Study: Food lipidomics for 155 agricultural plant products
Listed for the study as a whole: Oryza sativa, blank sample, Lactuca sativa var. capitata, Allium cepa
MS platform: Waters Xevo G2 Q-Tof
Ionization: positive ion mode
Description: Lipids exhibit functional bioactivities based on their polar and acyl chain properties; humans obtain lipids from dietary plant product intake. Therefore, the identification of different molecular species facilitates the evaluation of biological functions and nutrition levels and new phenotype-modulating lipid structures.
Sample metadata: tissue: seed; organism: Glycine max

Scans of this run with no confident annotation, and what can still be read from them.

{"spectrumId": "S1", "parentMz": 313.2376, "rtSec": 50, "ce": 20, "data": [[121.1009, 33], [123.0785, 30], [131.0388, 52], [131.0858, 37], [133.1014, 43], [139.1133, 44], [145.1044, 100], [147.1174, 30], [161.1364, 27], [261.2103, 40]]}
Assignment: No annotation.

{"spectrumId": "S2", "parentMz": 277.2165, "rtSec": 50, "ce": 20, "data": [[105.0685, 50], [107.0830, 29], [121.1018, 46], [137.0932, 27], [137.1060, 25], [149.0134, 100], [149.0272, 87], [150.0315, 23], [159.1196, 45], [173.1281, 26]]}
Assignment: Tentative composition C18H29O2+. The call may need more than this one scan. Some main peaks are unassigned, so the spectrum may be mixed.

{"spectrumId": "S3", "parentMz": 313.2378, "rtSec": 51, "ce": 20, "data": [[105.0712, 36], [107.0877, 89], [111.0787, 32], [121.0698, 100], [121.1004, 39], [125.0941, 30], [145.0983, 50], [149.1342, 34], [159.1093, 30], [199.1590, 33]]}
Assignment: Unassigned.

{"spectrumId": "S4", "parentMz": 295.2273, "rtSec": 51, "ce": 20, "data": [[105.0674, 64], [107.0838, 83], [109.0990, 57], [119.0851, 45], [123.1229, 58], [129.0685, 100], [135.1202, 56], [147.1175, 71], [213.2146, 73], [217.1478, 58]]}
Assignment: Tentative composition C18H31O3+. The call may need more than this one scan. Some main peaks are unassigned, so the spectrum may be mixed.

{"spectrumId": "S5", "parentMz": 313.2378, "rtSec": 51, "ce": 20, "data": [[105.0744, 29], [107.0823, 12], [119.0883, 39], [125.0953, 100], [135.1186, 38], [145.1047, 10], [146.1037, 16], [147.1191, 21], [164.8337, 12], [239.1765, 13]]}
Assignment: Tentative composition C18H33O4+. The call may need more than this one scan. Some main peaks are unassigned, so the spectrum may be mixed.

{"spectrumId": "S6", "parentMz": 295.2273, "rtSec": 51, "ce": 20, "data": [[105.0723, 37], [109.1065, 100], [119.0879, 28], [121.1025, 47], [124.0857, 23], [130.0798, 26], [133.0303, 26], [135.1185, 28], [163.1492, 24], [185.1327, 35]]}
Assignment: Tentative composition C18H31O3+. The call may need more than this one scan. Some main peaks are unassigned, so the spectrum may be mixed.

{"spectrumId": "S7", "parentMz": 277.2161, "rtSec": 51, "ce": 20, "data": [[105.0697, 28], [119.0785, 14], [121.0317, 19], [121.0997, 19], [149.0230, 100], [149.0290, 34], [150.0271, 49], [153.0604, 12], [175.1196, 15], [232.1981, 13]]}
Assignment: By mass alone: 105.0697 C8H9+.

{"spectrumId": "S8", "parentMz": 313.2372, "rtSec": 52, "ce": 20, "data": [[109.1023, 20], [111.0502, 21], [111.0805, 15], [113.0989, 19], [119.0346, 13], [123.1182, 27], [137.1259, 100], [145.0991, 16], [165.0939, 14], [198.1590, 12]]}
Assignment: Tentative composition C18H33O4+. The call may need more than this one scan. Some main peaks are unassigned, so the spectrum may be mixed.

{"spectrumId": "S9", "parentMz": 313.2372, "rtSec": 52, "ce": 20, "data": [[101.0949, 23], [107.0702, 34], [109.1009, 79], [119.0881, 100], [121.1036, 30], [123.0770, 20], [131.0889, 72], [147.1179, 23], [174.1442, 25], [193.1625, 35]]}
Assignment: By mass alone: 109.1009 C8H13+, 107.0702 C4H11O3+.

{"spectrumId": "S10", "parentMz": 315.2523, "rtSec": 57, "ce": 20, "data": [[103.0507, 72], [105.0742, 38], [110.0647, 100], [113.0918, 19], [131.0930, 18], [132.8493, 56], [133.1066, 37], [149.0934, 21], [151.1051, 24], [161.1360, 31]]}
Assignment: Tentative composition C18H35O4+. This ion alone may not settle the call. Some main peaks are unassigned, so the spectrum may be mixed.

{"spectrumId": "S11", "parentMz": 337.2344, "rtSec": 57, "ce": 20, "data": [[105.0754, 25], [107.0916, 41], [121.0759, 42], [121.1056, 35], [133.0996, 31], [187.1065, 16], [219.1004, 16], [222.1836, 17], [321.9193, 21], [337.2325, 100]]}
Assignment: Tentative composition C18H34NaO4+. This ion alone may not settle the call. Some main peaks are unassigned, so the spectrum may be mixed.

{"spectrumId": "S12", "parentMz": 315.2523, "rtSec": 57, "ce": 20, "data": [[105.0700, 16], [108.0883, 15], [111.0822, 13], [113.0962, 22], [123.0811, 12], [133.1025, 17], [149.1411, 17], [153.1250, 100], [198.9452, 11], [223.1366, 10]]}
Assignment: Tentative composition C18H35O4+. Some main peaks are unassigned, so the spectrum may be mixed.

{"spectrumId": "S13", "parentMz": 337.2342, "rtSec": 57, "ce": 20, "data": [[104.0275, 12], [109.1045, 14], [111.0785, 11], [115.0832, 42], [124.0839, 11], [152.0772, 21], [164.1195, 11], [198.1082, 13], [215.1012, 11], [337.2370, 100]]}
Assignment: Tentative composition C18H34NaO4+. This ion alone may not settle the call. Some main peaks are unassigned, so the spectrum may be mixed.

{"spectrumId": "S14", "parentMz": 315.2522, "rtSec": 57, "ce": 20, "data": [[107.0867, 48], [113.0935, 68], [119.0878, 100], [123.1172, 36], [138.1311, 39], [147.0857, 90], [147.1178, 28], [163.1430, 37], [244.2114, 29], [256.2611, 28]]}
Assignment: Tentative composition C18H35O4+. Some main peaks are unassigned, so the spectrum may be mixed.

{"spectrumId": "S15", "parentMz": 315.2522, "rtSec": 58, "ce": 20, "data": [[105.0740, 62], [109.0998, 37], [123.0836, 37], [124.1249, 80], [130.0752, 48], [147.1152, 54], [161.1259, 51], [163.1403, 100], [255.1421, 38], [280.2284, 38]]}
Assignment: Tentative composition C18H35O4+. Some main peaks are unassigned, so the spectrum may be mixed.

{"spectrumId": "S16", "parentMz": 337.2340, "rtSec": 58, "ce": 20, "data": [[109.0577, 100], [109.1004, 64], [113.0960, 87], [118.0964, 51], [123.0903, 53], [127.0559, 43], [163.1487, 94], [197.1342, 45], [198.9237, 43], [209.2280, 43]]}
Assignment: Tentative composition C18H34NaO4+. This ion alone may not settle the call.

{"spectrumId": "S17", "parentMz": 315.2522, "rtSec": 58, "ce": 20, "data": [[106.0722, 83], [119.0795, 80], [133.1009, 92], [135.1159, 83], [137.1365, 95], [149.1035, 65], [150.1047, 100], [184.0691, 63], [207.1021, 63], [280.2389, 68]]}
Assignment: Tentative composition C18H35O4+. Some main peaks are unassigned, so the spectrum may be mixed.

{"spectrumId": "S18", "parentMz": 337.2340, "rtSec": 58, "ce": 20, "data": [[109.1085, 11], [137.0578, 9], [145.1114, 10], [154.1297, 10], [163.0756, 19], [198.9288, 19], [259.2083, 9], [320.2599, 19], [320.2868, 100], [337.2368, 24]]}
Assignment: Tentative composition C18H34NaO4+. This ion alone may not settle the call. Some main peaks are unassigned, so the spectrum may be mixed.

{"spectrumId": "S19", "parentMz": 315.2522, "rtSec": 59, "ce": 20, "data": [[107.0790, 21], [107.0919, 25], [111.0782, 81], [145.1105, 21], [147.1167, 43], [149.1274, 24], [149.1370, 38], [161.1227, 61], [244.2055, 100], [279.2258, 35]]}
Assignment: Tentative composition C18H35O4+. This ion alone may not settle the call. Some main peaks are unassigned, so the spectrum may be mixed.

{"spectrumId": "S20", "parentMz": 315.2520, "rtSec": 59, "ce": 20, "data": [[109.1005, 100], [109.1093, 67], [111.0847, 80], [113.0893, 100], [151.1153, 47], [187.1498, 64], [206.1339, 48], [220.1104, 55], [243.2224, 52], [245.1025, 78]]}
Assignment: Tentative composition C18H35O4+. Some main peaks are unassigned, so the spectrum may be mixed.

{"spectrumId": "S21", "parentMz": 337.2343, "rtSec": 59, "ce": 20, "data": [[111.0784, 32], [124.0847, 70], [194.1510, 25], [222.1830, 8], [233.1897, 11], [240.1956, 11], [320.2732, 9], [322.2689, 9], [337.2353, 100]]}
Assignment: Tentative composition C18H34NaO4+. This ion alone may not settle the call.

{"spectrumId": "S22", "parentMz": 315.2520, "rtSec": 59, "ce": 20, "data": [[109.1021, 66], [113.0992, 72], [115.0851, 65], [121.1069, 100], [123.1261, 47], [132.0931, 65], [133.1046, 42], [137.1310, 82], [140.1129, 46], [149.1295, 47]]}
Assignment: Tentative composition C18H35O4+. Some main peaks are unassigned, so the spectrum may be mixed.

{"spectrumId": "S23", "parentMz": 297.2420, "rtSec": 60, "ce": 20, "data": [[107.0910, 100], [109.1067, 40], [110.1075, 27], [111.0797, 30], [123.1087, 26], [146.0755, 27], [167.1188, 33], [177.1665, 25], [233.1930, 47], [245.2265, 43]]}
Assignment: Tentative composition C18H33O3+. This ion alone may not settle the call. Some main peaks are unassigned, so the spectrum may be mixed.

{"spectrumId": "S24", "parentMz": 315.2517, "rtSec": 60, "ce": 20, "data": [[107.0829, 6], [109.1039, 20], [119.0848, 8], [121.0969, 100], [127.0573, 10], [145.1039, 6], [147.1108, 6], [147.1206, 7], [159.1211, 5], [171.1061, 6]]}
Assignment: Tentative composition C18H35O4+. Some main peaks are unassigned, so the spectrum may be mixed.

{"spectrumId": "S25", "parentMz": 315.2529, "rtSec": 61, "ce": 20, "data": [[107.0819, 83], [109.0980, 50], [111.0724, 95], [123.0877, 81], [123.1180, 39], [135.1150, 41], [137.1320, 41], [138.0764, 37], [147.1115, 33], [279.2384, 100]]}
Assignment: Tentative composition C18H35O4+. This ion alone may not settle the call. Some main peaks are unassigned, so the spectrum may be mixed.

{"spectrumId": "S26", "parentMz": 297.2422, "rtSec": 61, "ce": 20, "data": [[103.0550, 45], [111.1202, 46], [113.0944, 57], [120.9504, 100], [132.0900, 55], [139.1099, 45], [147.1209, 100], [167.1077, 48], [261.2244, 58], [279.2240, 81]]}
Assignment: Tentative composition C18H33O3+. This scan alone may not settle the call. Some main peaks are unassigned, so the spectrum may be mixed.

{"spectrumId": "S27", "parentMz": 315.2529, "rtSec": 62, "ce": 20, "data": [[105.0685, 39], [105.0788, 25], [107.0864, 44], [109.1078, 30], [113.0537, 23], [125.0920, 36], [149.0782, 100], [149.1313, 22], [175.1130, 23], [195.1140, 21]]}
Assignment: By mass alone: 107.0864 C8H11+.

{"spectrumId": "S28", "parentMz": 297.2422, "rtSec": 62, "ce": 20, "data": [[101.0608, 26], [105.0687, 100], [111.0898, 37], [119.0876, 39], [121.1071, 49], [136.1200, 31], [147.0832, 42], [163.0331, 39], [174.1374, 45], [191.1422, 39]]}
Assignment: Tentative composition C18H33O3+. Some main peaks are unassigned, so the spectrum may be mixed.

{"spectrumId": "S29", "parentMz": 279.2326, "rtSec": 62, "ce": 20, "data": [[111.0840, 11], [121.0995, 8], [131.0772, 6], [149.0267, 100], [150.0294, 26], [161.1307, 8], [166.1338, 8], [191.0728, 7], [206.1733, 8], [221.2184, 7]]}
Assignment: Tentative composition C18H31O2+. This ion alone may not settle the call. Some main peaks are unassigned, so the spectrum may be mixed.

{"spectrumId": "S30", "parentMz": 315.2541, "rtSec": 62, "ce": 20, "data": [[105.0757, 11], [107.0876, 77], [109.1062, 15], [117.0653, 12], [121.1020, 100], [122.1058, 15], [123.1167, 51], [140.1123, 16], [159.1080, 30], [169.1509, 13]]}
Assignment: Not annotated.

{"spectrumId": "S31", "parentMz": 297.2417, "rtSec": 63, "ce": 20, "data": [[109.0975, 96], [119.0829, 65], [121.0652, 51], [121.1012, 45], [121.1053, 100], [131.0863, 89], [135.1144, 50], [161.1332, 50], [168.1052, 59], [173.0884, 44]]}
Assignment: Tentative composition C18H33O3+. This scan alone may not settle the call. Some main peaks are unassigned, so the spectrum may be mixed.

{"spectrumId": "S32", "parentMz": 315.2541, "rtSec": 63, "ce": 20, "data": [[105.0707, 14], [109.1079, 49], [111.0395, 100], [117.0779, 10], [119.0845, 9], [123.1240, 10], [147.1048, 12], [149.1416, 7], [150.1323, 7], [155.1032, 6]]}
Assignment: By mass alone: 105.0707 C8H9+.

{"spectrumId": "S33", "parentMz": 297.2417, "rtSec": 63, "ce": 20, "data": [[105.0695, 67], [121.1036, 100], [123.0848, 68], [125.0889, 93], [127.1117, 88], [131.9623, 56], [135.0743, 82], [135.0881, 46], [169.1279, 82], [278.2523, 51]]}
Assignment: Tentative composition C18H33O3+. This scan alone may not settle the call. Some main peaks are unassigned, so the spectrum may be mixed.

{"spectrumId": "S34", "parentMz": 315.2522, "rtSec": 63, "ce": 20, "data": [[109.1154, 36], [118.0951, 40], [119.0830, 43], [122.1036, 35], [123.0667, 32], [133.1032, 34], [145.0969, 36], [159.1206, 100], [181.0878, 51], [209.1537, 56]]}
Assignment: Tentative composition C18H35O4+. This ion alone may not settle the call. Some main peaks are unassigned, so the spectrum may be mixed.
